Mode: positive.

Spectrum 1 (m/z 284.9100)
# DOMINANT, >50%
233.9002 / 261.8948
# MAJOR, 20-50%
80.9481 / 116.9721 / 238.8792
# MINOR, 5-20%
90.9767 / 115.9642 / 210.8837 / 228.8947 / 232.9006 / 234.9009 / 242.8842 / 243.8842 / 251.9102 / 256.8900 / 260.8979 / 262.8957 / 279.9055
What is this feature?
Reads as inorganic or metal-containing ion. Estimated probability 0.80. tR 7.7 min.

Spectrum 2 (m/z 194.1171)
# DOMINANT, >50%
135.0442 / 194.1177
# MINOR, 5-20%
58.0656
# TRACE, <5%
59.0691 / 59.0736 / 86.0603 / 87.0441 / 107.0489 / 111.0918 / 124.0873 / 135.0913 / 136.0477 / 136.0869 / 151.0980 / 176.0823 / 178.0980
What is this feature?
Tentatively (4-carboxyphenyl)methyl-trimethylazanium, C[N+](C)(C)Cc1ccc(C(=O)O)cc1 or a related isomer (C11H16NO2, [M]+). Estimated probability 0.52. tR 7.7 min.
Ranked candidates for C11H16NO2 [M]+: (4-carboxyphenyl)methyl-trimethylazanium, C[N+](C)(C)Cc1ccc(C(=O)O)cc1, p=0.34; (3-carboxyphenyl)methyl-trimethylazanium, C[N+](C)(C)Cc1cccc(C(=O)O)c1, p=0.06; not listed, p=0.60
Peak assignments: 58.0656 C3H8N+; 135.0442 C8H7O2+ (loss of C3H9N); 194.1177 C11H16NO2+ precursor

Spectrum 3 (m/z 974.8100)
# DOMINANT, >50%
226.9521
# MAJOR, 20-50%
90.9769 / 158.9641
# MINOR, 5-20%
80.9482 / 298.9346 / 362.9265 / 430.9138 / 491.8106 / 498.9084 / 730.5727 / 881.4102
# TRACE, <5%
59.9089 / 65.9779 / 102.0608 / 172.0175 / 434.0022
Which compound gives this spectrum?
Probably not a sample metabolite as such: salt cluster ion, C14H10O24F6Na13+. Estimated probability 0.88. tR 7.7 min.

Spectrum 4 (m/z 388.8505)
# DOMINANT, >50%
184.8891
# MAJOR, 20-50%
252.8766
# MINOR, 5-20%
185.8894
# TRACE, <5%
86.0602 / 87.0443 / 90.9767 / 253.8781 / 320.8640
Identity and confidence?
Reads as inorganic or metal-containing ion. Estimated probability 0.80. tR 7.7 min.

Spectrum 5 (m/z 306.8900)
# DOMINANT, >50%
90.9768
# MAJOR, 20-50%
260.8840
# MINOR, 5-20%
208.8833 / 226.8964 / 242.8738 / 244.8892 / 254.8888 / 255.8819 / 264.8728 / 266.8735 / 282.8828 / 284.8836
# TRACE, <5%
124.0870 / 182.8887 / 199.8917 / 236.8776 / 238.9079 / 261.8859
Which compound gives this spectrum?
Reads as inorganic or metal-containing ion. Estimated probability 0.80. tR 7.8 min.

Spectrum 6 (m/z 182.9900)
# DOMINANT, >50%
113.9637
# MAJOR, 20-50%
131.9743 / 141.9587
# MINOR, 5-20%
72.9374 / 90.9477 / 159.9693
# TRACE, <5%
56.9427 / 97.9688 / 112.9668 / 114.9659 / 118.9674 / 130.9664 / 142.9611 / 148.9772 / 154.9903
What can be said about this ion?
Reads as inorganic or metal-containing ion. Estimated probability 0.80. tR 7.8 min.

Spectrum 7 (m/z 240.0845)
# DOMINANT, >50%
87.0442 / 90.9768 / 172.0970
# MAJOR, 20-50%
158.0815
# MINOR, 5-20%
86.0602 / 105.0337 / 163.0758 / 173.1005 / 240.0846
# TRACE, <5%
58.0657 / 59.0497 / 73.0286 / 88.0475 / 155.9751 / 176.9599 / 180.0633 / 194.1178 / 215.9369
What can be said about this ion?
Ion formula probably C9H15NNaO5+. This ion alone may not settle the call. Estimated probability 0.74. tR 7.7 min.
Peak assignments: 73.0286 C3H5O2+; 86.0602 C4H8NO+; 87.0442 C4H7O2+; 105.0337 C7H5O+; 158.0815 C7H12NO3+ (loss of C2H3NaO2); 172.0970 C8H14NO3+ (loss of CHNaO2); 240.0846 C9H15NNaO5+ precursor

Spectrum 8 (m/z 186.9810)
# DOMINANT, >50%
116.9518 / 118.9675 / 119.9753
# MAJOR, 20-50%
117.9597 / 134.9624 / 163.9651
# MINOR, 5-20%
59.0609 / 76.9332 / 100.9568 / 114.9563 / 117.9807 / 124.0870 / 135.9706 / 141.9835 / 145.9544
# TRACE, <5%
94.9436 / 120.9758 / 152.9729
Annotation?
Reads as inorganic or metal-containing ion. Estimated probability 0.80. tR 7.7 min.

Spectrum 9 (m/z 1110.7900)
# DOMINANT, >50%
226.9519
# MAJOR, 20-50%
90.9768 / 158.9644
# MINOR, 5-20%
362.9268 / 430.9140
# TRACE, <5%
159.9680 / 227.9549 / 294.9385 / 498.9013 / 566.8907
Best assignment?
Probably not a sample metabolite as such: salt cluster ion, C16H12O28F6Na15+. Estimated probability 0.89. tR 7.7 min.

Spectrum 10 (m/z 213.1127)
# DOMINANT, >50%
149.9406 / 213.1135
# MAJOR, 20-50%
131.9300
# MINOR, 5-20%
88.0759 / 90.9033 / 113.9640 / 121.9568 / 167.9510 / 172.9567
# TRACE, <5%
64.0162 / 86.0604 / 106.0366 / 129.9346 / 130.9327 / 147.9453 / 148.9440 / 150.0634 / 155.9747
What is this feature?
Reads as inorganic or metal-containing ion. Estimated probability 0.80. tR 7.8 min.

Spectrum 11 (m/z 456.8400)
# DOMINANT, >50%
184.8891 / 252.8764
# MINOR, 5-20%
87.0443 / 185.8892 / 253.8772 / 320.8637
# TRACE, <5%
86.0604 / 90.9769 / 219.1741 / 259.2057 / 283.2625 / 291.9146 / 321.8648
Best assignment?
Reads as inorganic or metal-containing ion. Estimated probability 0.80. tR 7.7 min.

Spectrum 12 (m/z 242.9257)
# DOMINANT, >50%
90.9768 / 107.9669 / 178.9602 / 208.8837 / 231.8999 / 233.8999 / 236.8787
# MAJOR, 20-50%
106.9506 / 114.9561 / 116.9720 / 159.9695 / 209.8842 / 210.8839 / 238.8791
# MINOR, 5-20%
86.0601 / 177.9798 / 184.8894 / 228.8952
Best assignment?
Reads as inorganic or metal-containing ion. Estimated probability 0.80. tR 7.7 min.

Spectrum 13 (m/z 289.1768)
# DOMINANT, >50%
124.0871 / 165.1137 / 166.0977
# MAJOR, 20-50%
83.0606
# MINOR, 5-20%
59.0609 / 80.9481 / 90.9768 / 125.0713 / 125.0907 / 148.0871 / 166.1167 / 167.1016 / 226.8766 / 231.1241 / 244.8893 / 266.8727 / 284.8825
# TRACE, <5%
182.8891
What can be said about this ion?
Ion formula probably C14H21N6O+. This ion alone may not settle the call. Estimated probability 0.55. tR 7.7 min.
Peak assignments: 59.0609 C2H7N2+; 83.0606 C4H7N2+; 124.0871 C6H10N3+; 125.0713 C6H9N2O+; 148.0871 C8H10N3+; 165.1137 C8H13N4+; 166.0977 C8H12N3O+; 231.1241 C12H15N4O+ (loss of C2H6N2)

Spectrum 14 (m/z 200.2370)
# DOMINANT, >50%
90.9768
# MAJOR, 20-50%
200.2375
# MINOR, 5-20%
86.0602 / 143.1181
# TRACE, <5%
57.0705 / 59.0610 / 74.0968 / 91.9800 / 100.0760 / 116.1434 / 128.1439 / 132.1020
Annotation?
Ion formula probably C13H30N+. This spectrum alone may not be enough to confirm it. Some main peaks are unassigned, so the spectrum may be mixed. tR 7.7 min.

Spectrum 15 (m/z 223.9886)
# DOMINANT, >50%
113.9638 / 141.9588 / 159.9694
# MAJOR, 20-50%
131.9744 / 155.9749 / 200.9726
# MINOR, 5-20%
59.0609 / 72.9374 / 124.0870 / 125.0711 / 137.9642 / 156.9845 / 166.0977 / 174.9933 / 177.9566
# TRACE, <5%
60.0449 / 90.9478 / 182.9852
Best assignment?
Reads as inorganic or metal-containing ion. Estimated probability 0.80. tR 7.8 min.

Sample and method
Organism: Homo sapiens
Instrument: Q Exactive
Time: day 2
Method: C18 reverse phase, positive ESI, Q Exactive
Material: arm skin swab
Extract: ethanol-water (9:1)
